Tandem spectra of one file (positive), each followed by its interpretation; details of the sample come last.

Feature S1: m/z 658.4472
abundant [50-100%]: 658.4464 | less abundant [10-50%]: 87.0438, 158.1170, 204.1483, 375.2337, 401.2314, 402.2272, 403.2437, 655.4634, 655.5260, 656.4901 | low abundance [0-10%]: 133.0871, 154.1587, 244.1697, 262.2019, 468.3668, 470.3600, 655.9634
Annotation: Low-mass fragments fit 154.1587 C10H20N+, 87.0438 C4H7O2+. No confident formula. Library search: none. It comes off at 9.0 min.

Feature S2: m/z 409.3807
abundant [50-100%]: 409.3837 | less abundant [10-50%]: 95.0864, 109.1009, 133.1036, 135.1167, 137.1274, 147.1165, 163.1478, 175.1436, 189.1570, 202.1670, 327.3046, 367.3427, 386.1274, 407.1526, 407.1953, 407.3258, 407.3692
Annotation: Tentative composition C30H49+. This scan alone may not settle the call. It comes off at 9.0 min.

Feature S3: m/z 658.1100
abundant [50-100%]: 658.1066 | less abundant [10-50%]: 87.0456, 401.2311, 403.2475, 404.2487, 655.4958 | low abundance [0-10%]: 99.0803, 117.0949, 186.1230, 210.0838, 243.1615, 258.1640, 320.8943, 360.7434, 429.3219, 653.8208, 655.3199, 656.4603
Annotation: Low-mass fragments fit 99.0803 C6H11O+. No confident formula. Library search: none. It comes off at 9.0 min.
